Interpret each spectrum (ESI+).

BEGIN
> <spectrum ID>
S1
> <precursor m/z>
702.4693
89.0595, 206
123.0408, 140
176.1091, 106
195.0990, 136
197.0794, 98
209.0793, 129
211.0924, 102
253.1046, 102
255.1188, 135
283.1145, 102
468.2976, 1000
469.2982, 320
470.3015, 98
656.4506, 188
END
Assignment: Low-mass fragments fit 89.0595 C4H9O2+. Often a marker: 89.0595 (polyethylene glycol unit); isomers are possible. No confident formula. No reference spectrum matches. Elutes at 418 s.

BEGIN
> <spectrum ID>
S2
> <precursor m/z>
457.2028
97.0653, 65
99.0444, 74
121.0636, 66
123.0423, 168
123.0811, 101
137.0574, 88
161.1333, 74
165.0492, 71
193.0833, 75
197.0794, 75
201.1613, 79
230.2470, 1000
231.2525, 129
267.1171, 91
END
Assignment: Low-mass fragments fit 161.1333 C12H17+. No confident formula. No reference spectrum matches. Elutes at 371 s.

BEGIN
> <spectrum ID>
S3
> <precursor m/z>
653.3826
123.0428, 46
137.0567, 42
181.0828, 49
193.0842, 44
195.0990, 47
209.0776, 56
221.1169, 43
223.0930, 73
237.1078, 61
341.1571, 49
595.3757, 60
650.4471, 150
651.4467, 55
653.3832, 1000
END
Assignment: Ion formula probably C33H58NaO11+. This ion alone may not settle the call. Elutes at 453 s.
Assigned peaks: 653.3832 C33H58NaO11+ precursor; 595.3757 C31H56NaO9+; 237.1078 C11H18NaO4+; 223.0930 C10H16NaO4+; 209.0776 C9H14NaO4+; 195.0990 C9H16NaO3+; 181.0828 C8H14NaO3+; 137.0567 C6H10NaO2+

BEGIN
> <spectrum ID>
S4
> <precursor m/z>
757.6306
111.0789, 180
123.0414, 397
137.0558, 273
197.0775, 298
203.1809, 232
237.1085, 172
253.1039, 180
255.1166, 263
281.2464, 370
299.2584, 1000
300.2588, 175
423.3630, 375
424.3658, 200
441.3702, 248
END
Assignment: Ion formula probably C48H85O6+. This scan alone may not settle the call. Elutes at 466 s.
Assigned peaks: 441.3702 C30H49O2+; 423.3630 C30H47O+; 299.2584 C18H35O3+; 281.2464 C18H33O2+; 255.1166 C20H15+; 203.1809 C15H23+; 111.0789 C7H11O+

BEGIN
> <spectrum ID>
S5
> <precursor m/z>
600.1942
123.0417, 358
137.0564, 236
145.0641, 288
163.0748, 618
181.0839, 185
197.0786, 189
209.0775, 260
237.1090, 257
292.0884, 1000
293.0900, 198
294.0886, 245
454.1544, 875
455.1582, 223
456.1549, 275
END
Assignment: No confident formula. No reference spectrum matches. Elutes at 437 s.

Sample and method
Source: Homo sapiens
Mass spectrometer: maXis
Method: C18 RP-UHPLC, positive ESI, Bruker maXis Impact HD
Material: feces (swab extract)
Extract: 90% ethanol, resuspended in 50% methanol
Dataset: feeding study
Keywords: human, fecal, swab wash test
